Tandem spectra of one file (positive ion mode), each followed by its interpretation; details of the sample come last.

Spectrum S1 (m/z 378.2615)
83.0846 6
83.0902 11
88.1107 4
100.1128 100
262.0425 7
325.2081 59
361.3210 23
Small ions: 100.1128 C6H14N+, 83.0846 C6H11+. No formula scored well. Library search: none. Retention 11.6 min.

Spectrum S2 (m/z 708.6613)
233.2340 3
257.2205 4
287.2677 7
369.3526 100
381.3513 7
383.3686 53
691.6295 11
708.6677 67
[M+NH4]+ of C48H82O2; probably SE 28:1/20:2, CCCCCC=CCC=CCCCCCCCCCC(=O)OC1CCC2(C)C(=CCC3C2CCC2(C)C(C(C)CCC(C)C(C)C)CCC32)C1 or a near isomer. Retention 11.2 min.

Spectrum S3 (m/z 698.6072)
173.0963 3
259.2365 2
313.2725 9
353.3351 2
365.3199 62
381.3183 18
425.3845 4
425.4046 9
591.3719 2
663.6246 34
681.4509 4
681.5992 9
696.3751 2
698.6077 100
Fragment formulas: 365.3199 C27H41+, 313.2725 C19H37O3+. Tentative composition C45H80NO4+. Retention 9.5 min.

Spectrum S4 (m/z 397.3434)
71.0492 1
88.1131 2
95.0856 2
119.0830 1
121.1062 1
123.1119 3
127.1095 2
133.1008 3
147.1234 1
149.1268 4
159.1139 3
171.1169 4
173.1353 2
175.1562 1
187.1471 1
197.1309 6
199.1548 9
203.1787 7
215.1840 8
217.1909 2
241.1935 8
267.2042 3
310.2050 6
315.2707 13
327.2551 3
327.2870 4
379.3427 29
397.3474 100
Small ions: 171.1169 C13H15+, 133.1008 C10H13+, 95.0856 C7H11+. No formula scored well. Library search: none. Retention 9.8 min.

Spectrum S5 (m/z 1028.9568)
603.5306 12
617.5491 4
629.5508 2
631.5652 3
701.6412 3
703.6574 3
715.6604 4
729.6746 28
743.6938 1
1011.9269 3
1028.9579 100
Peaks explained: 729.6746 C48H89O4+, 715.6604 C47H87O4+, 703.6574 C46H87O4+, 701.6412 C46H85O4+, 617.5491 C40H73O4+, 603.5306 C39H71O4+. Likely formula C66H122O6 ([M+NH4]+, ion C66H126NO6+). Retention 11.7 min.

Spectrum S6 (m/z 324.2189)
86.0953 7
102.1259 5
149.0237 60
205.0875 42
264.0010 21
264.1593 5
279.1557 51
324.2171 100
Tentative composition C18H30NO4+. This scan alone may not settle the call. Retention 11.2 min.

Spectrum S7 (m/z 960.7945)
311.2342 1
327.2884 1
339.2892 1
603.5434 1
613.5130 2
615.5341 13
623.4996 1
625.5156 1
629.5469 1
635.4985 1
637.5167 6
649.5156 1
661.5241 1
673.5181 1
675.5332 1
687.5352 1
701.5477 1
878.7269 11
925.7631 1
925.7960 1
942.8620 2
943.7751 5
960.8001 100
Tentative composition C62H104NO6+. What was isolated is the M+2 isotope of that ion. Retention 10.3 min.

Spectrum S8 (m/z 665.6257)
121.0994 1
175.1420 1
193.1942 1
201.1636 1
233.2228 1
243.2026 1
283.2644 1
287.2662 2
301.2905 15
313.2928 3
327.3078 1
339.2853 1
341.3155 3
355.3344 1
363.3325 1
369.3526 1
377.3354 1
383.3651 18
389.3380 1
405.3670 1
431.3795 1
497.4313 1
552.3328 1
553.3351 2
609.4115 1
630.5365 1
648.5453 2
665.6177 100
Main product ions: 383.3651 C28H47+, 301.2905 C22H37+, 193.1942 C14H25+. [M+H]+ of C46H80O2; a weak lead is SE 28:1/18:1, CCCCCCC=CCCCCCCCCCC(=O)OC1CCC2(C)C(=CCC3C2CCC2(C)C(C(C)CCC(C)C(C)C)CCC32)C1 or something close to it. Likely class: Steroids and steroid derivatives. Retention 11.1 min.
Ranked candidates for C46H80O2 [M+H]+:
- SE 28:1/18:1, CCCCCCCCC=CCCCCCCCC(=O)OC1CCC2(C)C(=CCC3C2CCC2(C)C(C(C)CCC(C)C(C)C)CCC32)C1: 0.19
- CCCCCCCCCC=CCCCCCC(=O)OC1CCC2(C)C(=CCC3C2CCC2(C)C(C(C)CCC(CC)C(C)C)CCC32)C1: 0.07
- something else: 0.74

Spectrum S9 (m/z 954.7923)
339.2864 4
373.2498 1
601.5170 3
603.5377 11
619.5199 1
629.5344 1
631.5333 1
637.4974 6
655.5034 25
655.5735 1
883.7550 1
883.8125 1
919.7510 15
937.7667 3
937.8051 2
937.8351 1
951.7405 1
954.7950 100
Losses from the precursor: NH3 to 937.7667, H2O + NH3 to 919.7510. No formula scored well. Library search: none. Retention 9.7 min.

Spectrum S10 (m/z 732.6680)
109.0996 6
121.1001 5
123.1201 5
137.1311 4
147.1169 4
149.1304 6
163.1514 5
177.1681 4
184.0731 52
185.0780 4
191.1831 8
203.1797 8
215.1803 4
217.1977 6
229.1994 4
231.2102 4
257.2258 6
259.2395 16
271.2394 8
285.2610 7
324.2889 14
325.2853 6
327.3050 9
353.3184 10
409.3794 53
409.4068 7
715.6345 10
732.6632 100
Small ions: 147.1169 C11H15+. No formula scored well. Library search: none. Retention 10.1 min.

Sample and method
Organism: Homo sapiens
Study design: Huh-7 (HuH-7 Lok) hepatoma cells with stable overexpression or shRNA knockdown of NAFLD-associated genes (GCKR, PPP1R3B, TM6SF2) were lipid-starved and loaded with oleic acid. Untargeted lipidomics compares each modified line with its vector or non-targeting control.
Sample: strain: HuH-7 Lok; material: cultured hepatoma cells; time: 24 h; treatment: oleic acid 200 uM; medium: delipidated serum DMEM; method: positive mode QTOF lipidomics; genotype: empty vector control
Data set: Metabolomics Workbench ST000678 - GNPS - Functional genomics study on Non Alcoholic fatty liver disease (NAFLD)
